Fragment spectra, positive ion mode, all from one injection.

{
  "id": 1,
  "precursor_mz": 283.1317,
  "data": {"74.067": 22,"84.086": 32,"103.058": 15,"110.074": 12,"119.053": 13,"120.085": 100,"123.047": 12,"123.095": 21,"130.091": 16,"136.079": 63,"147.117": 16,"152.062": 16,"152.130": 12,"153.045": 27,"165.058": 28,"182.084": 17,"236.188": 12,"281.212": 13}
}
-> Tentative composition C13H19N2O5+. A better scan would help confirm this. Much of the strong signal is not assigned to this ion. RT 44 s.

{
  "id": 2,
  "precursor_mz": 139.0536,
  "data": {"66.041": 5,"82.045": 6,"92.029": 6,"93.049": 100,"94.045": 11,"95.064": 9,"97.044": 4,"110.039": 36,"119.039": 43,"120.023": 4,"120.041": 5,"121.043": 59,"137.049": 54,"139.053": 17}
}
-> Losses from the precursor: H2O to 121.043, CH2O2 to 93.049. No confident formula. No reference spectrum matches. RT 25 s.

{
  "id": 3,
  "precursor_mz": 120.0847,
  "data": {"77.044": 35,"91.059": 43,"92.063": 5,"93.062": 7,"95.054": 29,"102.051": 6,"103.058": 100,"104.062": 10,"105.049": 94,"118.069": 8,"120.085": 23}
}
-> Tentative composition C5H14NS+. This spectrum alone may not be enough to confirm it. (p = 0.80). RT 40 s.
Peak formulas, by exact mass: 120.085 C5H14NS+ precursor; 103.058 C5H11S+; 91.059 C4H11S+; 77.044 C3H9S+

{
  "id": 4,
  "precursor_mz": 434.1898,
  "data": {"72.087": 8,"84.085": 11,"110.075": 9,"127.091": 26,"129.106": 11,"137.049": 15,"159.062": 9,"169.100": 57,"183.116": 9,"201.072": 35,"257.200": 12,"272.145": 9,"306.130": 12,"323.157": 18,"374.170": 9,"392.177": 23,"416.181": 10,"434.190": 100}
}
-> Likely formula C17H31N5O4S2 ([M+H]+, ion C17H32N5O4S2+). A better scan would help confirm this. (p = 0.80). RT 42 s.
Peak formulas, by exact mass: 434.190 C17H32N5O4S2+ precursor; 416.181 C17H30N5O3S2+; 374.170 C15H28N5O2S2+; 323.157 C15H23N4O2S+; 306.130 C15H20N3O2S+; 272.145 C12H22N3O2S+; 257.200 C12H25N4O2+; 183.116 C9H15N2O2+; 169.100 C8H13N2O2+; 137.049 C7H7NO2+•

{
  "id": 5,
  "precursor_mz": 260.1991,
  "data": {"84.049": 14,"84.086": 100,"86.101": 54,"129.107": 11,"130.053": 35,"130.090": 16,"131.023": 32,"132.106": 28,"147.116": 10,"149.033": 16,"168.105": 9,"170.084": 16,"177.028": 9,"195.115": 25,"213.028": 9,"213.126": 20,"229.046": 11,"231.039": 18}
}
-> Tentative composition C12H26N3O3+. Much of the strong signal is not assigned to this ion. RT 29 s.

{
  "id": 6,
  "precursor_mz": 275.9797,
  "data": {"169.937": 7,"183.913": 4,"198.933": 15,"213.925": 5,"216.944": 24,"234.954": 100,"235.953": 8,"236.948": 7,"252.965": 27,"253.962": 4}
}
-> Reads as inorganic or metal-containing ion. (p = 0.80). RT 12 s.

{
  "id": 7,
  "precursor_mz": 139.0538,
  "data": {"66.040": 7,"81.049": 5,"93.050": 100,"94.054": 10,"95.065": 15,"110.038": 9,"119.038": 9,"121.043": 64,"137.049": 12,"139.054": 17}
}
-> Losses from the precursor: H2O to 121.043, CO2 to 95.065, CH2O2 to 93.050. Formula candidates: C3H11N2O2S+, score 0.64. If right, neutral C3H10N2O2S, [M+H]+. If C3H11N2O2S+: assigned ions: 121.043 C3H9N2OS+, 93.050 C2H9N2S+. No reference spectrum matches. RT 19 s.

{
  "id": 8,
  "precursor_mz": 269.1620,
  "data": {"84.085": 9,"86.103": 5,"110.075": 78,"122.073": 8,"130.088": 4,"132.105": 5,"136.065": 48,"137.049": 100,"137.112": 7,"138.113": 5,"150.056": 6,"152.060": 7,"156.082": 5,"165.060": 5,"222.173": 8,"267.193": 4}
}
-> Tentatively Histidinyl-Leucine, CC(C)CC(NC(=O)C(N)Cc1c[nH]cn1)C(=O)O or a related isomer (C12H20N4O3, [M+H]+). (p = 0.56). RT 32 s.
Peak formulas, by exact mass: 156.082 C11H10N+; 150.056 C8H8NO2+; 137.049 C7H7NO2+•; 136.065 C7H8N2O+•; 130.088 C6H12NO2+; 122.073 C6H8N3+
Structure candidates for C12H20N4O3 [M+H]+, most likely first: Histidinyl-Leucine, CC(C)CC(NC(=O)C(N)Cc1c[nH]cn1)C(=O)O (17%); Histidinyl-Isoleucine, CCC(C)C(NC(=O)C(N)Cc1c[nH]cn1)C(=O)O (4%); none of these (79%)

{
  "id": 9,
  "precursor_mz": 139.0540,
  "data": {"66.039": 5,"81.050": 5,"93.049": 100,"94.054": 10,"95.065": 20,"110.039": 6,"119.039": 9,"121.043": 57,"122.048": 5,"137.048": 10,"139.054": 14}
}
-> Losses from the precursor: H2O to 121.043, CO2 to 95.065, CH2O2 to 93.049. Formula candidates: C3H11N2O2S+, score 0.67. If right, neutral C3H10N2O2S, [M+H]+. If C3H11N2O2S+: assigned ions: 121.043 C3H9N2OS+, 93.049 C2H9N2S+. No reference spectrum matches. RT 18 s.

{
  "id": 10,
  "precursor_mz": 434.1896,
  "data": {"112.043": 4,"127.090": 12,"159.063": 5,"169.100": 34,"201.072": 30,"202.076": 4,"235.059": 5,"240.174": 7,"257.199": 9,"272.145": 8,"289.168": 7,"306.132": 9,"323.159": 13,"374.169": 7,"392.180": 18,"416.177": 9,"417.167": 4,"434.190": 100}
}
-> Likely formula C17H31N5O4S2 ([M+H]+, ion C17H32N5O4S2+). Likely class: Carboxylic acids and derivatives. (p = 0.83). RT 47 s.
Peak formulas, by exact mass: 434.190 C17H32N5O4S2+ precursor; 417.167 C17H29N4O4S2+; 392.180 C15H30N5O3S2+; 374.169 C15H28N5O2S2+; 272.145 C12H22N3O2S+; 257.199 C12H25N4O2+

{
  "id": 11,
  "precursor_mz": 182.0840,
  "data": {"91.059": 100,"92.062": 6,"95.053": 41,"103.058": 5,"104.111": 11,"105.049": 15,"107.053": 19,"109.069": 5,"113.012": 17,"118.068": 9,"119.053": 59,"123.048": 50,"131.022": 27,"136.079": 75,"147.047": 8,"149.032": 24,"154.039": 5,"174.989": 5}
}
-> Losses from the precursor: CH2O2 to 136.079, C2H5NO2 to 107.053. No confident formula. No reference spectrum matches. RT 21 s.

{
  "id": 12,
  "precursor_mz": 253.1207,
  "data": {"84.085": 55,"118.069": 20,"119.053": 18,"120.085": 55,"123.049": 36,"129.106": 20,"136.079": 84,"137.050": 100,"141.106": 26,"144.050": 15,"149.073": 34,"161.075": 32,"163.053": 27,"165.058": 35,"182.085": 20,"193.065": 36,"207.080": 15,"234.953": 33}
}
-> Losses from the precursor: C2H6O to 207.080. No confident formula. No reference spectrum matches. RT 41 s.

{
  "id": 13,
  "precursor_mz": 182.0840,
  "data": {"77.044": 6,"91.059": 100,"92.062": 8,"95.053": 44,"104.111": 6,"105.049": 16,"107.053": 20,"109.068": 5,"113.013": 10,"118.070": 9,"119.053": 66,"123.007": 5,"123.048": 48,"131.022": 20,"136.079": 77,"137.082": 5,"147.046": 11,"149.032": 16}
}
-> Losses from the precursor: CH2O2 to 136.079, C2H5NO2 to 107.053. Formula candidates: C6H16NO3S+, score 0.54. If right, neutral C6H15NO3S, [M+H]+. If C6H16NO3S+: fragment formulas: 136.079 C5H14NOS+, 123.048 C4H11O2S+, 119.053 C5H11OS+, 118.070 C5H12NS+, 107.053 C4H11OS+, 91.059 C4H11S+, 77.044 C3H9S+. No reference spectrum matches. RT 22 s.

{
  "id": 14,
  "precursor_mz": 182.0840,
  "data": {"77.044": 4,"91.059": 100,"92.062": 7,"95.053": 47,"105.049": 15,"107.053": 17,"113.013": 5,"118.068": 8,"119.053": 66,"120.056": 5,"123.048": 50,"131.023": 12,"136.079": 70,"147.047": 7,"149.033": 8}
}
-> Losses from the precursor: CH2O2 to 136.079, C2H5NO2 to 107.053. Formula candidates: C6H16NO3S+, score 0.53. If right, neutral C6H15NO3S, [M+H]+. If C6H16NO3S+: assigned ions: 136.079 C5H14NOS+, 123.048 C4H11O2S+, 119.053 C5H11OS+, 107.053 C4H11OS+, 91.059 C4H11S+. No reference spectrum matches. RT 27 s.

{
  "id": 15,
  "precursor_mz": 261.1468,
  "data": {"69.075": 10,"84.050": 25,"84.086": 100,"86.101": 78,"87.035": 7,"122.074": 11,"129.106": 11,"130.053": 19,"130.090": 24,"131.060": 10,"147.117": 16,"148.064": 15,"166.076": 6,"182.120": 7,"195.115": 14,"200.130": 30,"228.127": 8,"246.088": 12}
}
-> Tentative composition C11H21N2O5+. A better scan would help confirm this. Much of the strong signal is not assigned to this ion. RT 37 s.

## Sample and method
Organism: Mus musculus
Acquired on: impact
Study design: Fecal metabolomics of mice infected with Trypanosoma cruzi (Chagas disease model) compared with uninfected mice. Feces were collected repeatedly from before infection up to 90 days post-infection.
Sample metadata: latitude and longitude as deposited: 32.84 N, 117.26 W; extract: 50% methanol; treatment: Trypanosoma cruzi infection (CL+Luc); method: LC-MS C18 positive ESI, maXis Impact; time: day 28 post-infection; infection phase: post; material: feces; health: Chagas disease (infected)
